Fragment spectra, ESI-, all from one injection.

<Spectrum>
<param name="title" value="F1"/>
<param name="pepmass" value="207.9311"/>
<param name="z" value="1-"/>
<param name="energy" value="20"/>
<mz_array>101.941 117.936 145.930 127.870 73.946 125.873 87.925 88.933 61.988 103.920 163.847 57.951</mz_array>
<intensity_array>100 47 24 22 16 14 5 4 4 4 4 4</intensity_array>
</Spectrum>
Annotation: Reads as inorganic or metal-containing ion. Estimated probability 0.80. Eluted at 10.2 min.

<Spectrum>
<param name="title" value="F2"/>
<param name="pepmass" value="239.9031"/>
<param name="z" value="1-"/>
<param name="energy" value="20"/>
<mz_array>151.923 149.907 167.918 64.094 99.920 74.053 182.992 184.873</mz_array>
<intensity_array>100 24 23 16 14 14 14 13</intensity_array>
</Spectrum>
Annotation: Probably not a sample metabolite as such: iron adduct ion, FeC3H4O7S-. Estimated probability 0.71. Eluted at 10.2 min.

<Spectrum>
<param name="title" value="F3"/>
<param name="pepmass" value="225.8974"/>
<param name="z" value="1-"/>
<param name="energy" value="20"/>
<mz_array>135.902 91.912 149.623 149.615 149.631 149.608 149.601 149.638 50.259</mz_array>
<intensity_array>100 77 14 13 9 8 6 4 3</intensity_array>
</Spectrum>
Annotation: Reads as inorganic or metal-containing ion. A better scan would help confirm this. Estimated probability 0.78. Eluted at 10.3 min.

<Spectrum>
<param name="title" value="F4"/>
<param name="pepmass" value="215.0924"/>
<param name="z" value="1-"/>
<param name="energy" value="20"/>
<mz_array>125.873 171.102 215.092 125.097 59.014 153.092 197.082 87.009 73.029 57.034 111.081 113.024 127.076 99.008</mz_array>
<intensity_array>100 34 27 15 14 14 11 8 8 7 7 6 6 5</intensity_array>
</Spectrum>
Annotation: Ion formula probably C10H15O5-. Eluted at 10.3 min.

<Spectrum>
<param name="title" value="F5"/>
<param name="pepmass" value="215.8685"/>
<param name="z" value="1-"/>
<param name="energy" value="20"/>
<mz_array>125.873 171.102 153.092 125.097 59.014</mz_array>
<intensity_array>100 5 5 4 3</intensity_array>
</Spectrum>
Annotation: Reads as inorganic or metal-containing ion. A better scan would help confirm this. Estimated probability 0.78. Eluted at 10.3 min.

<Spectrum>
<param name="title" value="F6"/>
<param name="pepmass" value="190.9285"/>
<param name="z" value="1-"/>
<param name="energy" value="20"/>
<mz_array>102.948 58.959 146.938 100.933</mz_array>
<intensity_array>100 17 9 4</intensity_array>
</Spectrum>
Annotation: Reads as inorganic or metal-containing ion. Estimated probability 0.80. Eluted at 10.4 min.

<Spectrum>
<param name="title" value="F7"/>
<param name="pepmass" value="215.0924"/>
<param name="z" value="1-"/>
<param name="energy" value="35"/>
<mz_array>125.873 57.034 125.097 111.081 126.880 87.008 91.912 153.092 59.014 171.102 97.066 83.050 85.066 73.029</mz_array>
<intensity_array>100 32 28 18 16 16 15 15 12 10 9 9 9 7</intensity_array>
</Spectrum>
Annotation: Ion formula probably C10H15O5-. Much of the strong signal is not assigned to this ion. Eluted at 10.4 min.

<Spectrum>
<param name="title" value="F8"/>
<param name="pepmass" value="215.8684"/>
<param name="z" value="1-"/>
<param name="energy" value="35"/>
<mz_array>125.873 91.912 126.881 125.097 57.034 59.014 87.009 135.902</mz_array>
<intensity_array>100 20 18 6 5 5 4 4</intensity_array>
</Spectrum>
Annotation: Reads as inorganic or metal-containing ion. Estimated probability 0.80. Eluted at 10.4 min.

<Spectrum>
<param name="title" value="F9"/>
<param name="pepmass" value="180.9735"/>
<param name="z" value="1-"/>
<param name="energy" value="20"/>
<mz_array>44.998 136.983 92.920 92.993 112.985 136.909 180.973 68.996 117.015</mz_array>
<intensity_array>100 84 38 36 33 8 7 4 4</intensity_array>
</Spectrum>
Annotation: C3HF3NaO4-; most likely C2HF3O2 as [M-H+HCOONa]-. No structure assigned. Another ion of the same compound would help confirm this. Estimated probability 0.85. Eluted at 10.5 min.
Annotated peaks: m/z 44.998 CHO2- (loss of C2F3NaO2); m/z 68.996 CF3- (loss of C2HNaO4); m/z 112.985 C2F3O2- (loss of CHNaO2); m/z 136.983 C2HF3NaO2- (loss of CO2); m/z 180.973 C3HF3NaO4- precursor

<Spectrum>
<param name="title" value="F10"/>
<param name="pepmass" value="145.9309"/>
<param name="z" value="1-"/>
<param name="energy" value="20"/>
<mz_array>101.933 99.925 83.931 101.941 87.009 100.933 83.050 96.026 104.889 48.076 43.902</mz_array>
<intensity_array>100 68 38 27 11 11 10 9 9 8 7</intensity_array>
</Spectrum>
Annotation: Reads as inorganic or metal-containing ion. Estimated probability 0.80. Eluted at 10.5 min.

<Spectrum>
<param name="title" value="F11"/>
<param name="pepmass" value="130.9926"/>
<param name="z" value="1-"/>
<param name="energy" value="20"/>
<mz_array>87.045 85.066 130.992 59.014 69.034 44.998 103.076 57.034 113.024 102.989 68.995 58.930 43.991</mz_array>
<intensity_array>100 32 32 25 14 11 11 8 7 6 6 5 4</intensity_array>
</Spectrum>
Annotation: No confident formula. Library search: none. The spectrum may be mixed. Eluted at 10.5 min.

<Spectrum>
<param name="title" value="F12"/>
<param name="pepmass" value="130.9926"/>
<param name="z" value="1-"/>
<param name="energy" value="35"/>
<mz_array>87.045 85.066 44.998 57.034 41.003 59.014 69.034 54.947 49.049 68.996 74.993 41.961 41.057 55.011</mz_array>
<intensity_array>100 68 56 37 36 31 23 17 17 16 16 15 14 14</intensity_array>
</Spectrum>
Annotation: No confident formula. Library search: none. The spectrum may be mixed. Eluted at 10.6 min.

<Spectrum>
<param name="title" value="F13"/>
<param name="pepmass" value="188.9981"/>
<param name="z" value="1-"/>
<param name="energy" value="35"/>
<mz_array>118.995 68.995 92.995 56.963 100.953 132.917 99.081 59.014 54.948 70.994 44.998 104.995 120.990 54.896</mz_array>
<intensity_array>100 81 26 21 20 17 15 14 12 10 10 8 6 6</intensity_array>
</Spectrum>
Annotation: Ion formula probably C5H2F5O2-. Estimated probability 0.51. Eluted at 10.6 min.
Annotated peaks: m/z 44.998 CHO2- (loss of C4HF5); m/z 68.995 CF3- (loss of C4H2F2O2); m/z 70.994 C3FO- (loss of C2H2F4O); m/z 92.995 C3F3- (loss of C2H2F2O2); m/z 104.995 C4F3- (loss of CH2F2O2); m/z 118.995 C4HF2O2- (loss of CHF3)

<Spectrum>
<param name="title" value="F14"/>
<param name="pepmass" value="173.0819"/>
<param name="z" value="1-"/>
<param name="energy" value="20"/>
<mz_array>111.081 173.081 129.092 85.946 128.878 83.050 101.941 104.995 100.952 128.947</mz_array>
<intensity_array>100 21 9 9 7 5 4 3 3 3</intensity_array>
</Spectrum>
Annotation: C8H13O4-; most likely C8H14O4 as [M-H]-. No structure assigned. A better scan would help confirm this. Estimated probability 0.92. Eluted at 10.7 min.
Annotated peaks: m/z 83.050 C5H7O- (loss of C3H6O3); m/z 111.081 C7H11O- (loss of CH2O3); m/z 129.092 C7H13O2- (loss of CO2); m/z 173.081 C8H13O4- precursor

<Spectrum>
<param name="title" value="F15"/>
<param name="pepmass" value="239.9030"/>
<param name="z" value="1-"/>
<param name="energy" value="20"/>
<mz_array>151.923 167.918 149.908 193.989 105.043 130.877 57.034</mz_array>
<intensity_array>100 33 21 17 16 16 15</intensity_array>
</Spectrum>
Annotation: Probably not a sample metabolite as such: iron adduct ion, FeC3H4O7S-. Estimated probability 0.71. Eluted at 10.8 min.

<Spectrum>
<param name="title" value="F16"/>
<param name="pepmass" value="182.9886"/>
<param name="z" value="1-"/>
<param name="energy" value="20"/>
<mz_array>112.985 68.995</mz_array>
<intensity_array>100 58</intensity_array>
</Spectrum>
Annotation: Ion formula C3HF6O2-; adduct and structure open. Estimated probability 0.94. Eluted at 10.8 min.
Annotated peaks: m/z 68.995 CF3- (loss of C2HF3O2); m/z 112.985 C2F3O2- (loss of CHF3)

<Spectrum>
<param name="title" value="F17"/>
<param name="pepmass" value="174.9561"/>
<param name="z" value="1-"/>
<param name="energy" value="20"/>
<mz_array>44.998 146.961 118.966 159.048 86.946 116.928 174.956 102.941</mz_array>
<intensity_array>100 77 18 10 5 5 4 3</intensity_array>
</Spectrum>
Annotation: Reads as inorganic or metal-containing ion. Estimated probability 0.80. Eluted at 10.8 min.

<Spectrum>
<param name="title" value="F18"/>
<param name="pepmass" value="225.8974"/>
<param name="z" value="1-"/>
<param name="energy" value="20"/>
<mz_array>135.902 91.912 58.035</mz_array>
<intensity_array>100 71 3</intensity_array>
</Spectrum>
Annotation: Reads as inorganic or metal-containing ion. Estimated probability 0.80. Eluted at 10.9 min.

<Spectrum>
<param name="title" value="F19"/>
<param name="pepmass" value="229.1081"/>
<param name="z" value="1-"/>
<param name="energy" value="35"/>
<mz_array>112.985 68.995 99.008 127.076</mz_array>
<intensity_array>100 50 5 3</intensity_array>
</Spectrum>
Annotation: Ion formula probably C11H17O5-. Much of the strong signal is not assigned to this ion. The spectrum may be mixed. Eluted at 10.9 min.

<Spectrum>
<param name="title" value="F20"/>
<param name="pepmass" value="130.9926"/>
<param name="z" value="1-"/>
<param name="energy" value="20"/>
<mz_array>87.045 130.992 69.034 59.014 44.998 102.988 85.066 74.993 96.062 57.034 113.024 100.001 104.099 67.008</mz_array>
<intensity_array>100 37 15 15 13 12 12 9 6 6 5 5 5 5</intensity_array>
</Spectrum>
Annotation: No confident formula. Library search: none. Eluted at 11.0 min.

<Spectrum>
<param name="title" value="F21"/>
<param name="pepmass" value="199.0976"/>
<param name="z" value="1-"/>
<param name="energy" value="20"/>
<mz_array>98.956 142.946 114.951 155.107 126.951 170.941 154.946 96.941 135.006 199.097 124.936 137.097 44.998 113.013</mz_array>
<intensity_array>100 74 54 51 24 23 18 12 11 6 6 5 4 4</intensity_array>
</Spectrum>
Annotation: Ion formula probably C10H15O4-. Much of the strong signal is not assigned to this ion. The spectrum may be mixed. Eluted at 11.1 min.

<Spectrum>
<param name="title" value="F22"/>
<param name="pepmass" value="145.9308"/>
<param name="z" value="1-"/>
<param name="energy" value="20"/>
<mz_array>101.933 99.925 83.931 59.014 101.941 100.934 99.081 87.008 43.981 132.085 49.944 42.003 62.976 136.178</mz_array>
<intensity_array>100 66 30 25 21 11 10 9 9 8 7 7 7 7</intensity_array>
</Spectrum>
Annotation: Reads as inorganic or metal-containing ion. Estimated probability 0.80. Eluted at 11.1 min.

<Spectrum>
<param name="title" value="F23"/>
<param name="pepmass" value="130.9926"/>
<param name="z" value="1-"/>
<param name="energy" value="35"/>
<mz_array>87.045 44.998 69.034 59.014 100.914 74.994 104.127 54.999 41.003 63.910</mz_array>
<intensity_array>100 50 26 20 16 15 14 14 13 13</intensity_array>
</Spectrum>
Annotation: No confident formula. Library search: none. Eluted at 11.1 min.

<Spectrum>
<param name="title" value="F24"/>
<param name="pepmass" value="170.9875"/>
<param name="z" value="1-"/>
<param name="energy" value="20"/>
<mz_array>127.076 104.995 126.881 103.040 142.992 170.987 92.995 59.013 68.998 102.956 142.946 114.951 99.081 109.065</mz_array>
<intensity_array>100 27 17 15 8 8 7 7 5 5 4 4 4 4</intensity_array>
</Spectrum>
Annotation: Ion formula probably C5F5O-. This spectrum alone may not be enough to confirm it. Much of the strong signal is not assigned to this ion. The spectrum may be mixed. Eluted at 11.1 min.

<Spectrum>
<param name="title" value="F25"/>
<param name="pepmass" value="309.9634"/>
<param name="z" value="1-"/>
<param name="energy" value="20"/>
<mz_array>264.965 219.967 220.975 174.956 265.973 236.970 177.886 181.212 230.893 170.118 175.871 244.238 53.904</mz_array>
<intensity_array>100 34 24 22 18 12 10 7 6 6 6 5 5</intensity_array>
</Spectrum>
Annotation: Reads as inorganic or metal-containing ion. Estimated probability 0.80. Eluted at 11.2 min.

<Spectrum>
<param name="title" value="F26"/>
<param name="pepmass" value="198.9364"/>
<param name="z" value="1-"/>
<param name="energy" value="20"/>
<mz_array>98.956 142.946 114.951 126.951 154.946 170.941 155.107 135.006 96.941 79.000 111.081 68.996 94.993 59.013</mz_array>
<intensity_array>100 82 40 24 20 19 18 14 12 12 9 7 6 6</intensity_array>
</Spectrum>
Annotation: Reads as inorganic or metal-containing ion. Estimated probability 0.80. Eluted at 11.3 min.

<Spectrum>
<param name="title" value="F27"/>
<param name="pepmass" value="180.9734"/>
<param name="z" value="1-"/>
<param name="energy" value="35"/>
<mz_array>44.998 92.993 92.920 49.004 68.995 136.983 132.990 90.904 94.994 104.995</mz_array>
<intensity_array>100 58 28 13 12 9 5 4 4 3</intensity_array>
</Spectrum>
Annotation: Reads as inorganic or metal-containing ion. A better scan would help confirm this. Estimated probability 0.78. Eluted at 11.3 min.

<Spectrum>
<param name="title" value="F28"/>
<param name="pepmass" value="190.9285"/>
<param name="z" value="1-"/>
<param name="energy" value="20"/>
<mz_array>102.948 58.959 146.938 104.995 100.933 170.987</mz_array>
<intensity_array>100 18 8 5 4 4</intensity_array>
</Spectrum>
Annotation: Reads as inorganic or metal-containing ion. Estimated probability 0.80. Eluted at 11.3 min.

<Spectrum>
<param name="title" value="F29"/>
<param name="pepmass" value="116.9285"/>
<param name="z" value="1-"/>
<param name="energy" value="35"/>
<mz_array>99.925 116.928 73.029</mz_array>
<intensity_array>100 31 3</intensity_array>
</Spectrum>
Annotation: Reads as inorganic or metal-containing ion. A better scan would help confirm this. Estimated probability 0.78. Eluted at 11.3 min.

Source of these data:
Species: Homo sapiens
MS platform: Thermo Orbitrap Fusion Lumos Tribrid
Preparation in this study: Metabolomics by HILIC and reversed-phase LC-MS on Orbitrap Fusion Lumos, positive and negative ionization modes.
Sample: treatment: rapamycin (mTOR inhibitor); material: CAR-T cells; method: reversed-phase negative mode; health: leukemia, short-term responder to CD19 CAR T therapy; outcome: Short term responders
Dataset: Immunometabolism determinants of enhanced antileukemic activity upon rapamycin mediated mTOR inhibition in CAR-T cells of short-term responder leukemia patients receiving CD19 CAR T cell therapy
